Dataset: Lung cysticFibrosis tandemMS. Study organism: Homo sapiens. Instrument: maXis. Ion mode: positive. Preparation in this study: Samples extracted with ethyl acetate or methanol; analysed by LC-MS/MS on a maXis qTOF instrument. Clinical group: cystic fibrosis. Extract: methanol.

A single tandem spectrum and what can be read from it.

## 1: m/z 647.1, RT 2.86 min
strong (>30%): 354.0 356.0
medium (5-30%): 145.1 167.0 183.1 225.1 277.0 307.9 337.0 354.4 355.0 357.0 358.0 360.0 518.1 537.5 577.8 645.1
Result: Reads as inorganic or metal-containing ion. (p = 0.65)
